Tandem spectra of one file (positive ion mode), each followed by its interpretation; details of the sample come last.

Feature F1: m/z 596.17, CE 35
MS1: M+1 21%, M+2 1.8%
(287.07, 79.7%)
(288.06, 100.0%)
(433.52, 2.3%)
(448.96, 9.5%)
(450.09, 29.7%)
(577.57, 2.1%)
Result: Tentatively Cyanidin-3-O-rutinoside, CC1OC(OCC2OC(Oc3cc4c(O)cc(O)cc4[o+]c3-c3ccc(O)c(O)c3)C(O)C(O)C2O)C(O)C(O)C1O or a related isomer (C27H31O15, [M]+). What was isolated is the M+1 isotope of that ion. (p = 0.50). Elutes at 21.1 min.

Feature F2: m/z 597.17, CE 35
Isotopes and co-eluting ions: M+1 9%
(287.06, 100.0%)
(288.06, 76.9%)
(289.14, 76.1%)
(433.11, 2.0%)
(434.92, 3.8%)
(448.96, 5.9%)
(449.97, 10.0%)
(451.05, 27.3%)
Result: Tentatively Cyanidin-3-O-rutinoside, CC1OC(OCC2OC(Oc3cc4c(O)cc(O)cc4[o+]c3-c3ccc(O)c(O)c3)C(O)C(O)C2O)C(O)C(O)C1O or a related isomer (C27H31O15, [M]+). What was isolated is the M+2 isotope of that ion. (p = 0.51). Elutes at 21.1 min.

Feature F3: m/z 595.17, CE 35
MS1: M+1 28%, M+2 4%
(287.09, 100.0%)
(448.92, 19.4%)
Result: Composition C27H31O15+; not identified further. Likely class: Flavonoids. A better scan would help confirm this. (p = 0.92). Elutes at 21.2 min.

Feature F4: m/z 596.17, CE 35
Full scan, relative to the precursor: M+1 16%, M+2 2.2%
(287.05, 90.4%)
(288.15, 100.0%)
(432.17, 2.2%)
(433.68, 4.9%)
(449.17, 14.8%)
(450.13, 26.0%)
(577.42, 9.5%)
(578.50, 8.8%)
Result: Tentatively Cyanidin-3-O-rutinoside, CC1OC(OCC2OC(Oc3cc4c(O)cc(O)cc4[o+]c3-c3ccc(O)c(O)c3)C(O)C(O)C2O)C(O)C(O)C1O or a related isomer (C27H31O15, [M]+). What was isolated is the M+1 isotope of that ion. (p = 0.50). Elutes at 21.2 min.

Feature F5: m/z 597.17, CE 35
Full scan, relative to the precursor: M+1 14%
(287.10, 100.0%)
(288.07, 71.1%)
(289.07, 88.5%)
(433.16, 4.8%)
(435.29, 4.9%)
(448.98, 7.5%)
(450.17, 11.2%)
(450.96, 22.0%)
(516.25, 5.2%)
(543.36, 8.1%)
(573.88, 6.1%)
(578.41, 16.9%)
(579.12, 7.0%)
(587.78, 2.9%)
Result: Ion formula probably C27H31O15+. What was isolated is the M+2 isotope of that ion. (p = 0.67). Elutes at 21.2 min.

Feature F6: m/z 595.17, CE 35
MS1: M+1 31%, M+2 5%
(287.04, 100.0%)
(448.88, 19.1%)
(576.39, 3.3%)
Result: Composition C27H31O15+; not identified further. Likely class: Flavonoids. A better scan would help confirm this. (p = 0.92). Elutes at 21.2 min.
Chance of each structure: Cyanidin-3-O-rutinoside, CC1OC(OCC2OC(Oc3cc4c(O)cc(O)cc4[o+]c3-c3ccc(O)c(O)c3)C(O)C(O)C2O)C(O)C(O)C1O as [M]+, p=0.39; kaempferol-3-O-rutinoside, CC1OC(OCC2OC(Oc3c(-c4ccc(O)cc4)oc4cc(O)cc(O)c4c3=O)C(O)C(O)C2O)C(O)C(O)C1O as [M+H]+, p=0.03; CC1OC(OC2C(CO)OC(Oc3cc4c(O)cc(O)cc4[o+]c3-c3ccc(O)c(O)c3)C(O)C2O)C(O)C(O)C1O as [M]+, p=0.03; CC1OC(OC2C(Oc3cc4c(O)cc(O)cc4[o+]c3-c3ccc(O)c(O)c3)OC(CO)C(O)C2O)C(O)C(O)C1O as [M]+, p=0.03; not listed, p=0.52

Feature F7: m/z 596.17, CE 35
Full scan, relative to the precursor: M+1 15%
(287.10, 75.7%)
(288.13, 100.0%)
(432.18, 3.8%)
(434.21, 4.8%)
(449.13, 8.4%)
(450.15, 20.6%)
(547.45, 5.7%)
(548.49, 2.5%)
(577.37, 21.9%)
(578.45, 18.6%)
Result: Ion formula probably C27H31O15+. What was isolated is the M+1 isotope of that ion. Elutes at 21.2 min.

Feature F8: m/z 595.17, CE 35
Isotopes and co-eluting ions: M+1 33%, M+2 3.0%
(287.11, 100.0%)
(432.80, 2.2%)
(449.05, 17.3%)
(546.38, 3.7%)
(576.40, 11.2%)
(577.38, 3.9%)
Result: Tentatively Cyanidin-3-O-rutinoside, CC1OC(OCC2OC(Oc3cc4c(O)cc(O)cc4[o+]c3-c3ccc(O)c(O)c3)C(O)C(O)C2O)C(O)C(O)C1O or a related isomer (C27H31O15, [M]+). Likely class: Flavonoids. A better scan would help confirm this. (p = 0.52). Elutes at 21.2 min.
Chance of each structure for C27H31O15 [M]+: Cyanidin-3-O-rutinoside, CC1OC(OCC2OC(Oc3cc4c(O)cc(O)cc4[o+]c3-c3ccc(O)c(O)c3)C(O)C(O)C2O)C(O)C(O)C1O, p=0.52; not listed, p=0.48

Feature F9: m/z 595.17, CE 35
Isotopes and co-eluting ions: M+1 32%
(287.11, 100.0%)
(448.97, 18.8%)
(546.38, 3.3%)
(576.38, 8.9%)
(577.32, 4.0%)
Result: Tentatively Cyanidin-3-O-rutinoside, CC1OC(OCC2OC(Oc3cc4c(O)cc(O)cc4[o+]c3-c3ccc(O)c(O)c3)C(O)C(O)C2O)C(O)C(O)C1O or a related isomer (C27H31O15, [M]+). Likely class: Flavonoids. A better scan would help confirm this. (p = 0.52). Elutes at 21.3 min.
Chance of each structure for C27H31O15 [M]+: Cyanidin-3-O-rutinoside, CC1OC(OCC2OC(Oc3cc4c(O)cc(O)cc4[o+]c3-c3ccc(O)c(O)c3)C(O)C(O)C2O)C(O)C(O)C1O, p=0.52; not listed, p=0.48

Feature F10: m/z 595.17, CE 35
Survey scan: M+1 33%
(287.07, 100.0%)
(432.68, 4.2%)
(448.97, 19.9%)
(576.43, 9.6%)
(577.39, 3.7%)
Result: Ion formula probably C27H31O15+. A better scan would help confirm this. Elutes at 21.3 min.

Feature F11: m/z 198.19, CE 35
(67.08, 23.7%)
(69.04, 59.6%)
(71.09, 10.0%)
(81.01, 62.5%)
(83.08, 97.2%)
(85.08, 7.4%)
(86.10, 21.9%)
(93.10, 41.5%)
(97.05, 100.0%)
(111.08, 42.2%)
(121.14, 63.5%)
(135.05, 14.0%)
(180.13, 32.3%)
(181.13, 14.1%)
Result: Ion formula probably C12H24NO+. Elutes at 24.6 min.

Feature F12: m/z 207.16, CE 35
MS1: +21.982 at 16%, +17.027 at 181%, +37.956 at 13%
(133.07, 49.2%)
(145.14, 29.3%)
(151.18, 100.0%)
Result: Ion formula probably C10H23O4+. A better scan would help confirm this. Elutes at 25.0 min.

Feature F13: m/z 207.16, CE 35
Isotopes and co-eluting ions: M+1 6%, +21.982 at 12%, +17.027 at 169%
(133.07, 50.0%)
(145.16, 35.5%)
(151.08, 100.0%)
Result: Ion formula probably C10H23O4+. A better scan would help confirm this. Elutes at 25.1 min.

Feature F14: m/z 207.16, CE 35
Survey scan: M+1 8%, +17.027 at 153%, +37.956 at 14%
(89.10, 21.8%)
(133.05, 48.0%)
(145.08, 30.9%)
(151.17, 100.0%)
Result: Ion formula probably C10H23O4+. A better scan would help confirm this. Elutes at 25.1 min.

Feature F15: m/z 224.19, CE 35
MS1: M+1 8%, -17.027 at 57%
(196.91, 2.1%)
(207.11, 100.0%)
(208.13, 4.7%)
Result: Ion formula probably C10H26NO4+. Another ion of the same compound would help confirm this. Elutes at 25.1 min.

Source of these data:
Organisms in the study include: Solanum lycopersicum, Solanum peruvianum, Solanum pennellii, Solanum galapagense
Acquired on: LTQ-FT (Thermo Fisher Scientific)
Run details: organism: Solanum lycopersicum; cultivar: Micro-Tom; tissue: fruit
Project: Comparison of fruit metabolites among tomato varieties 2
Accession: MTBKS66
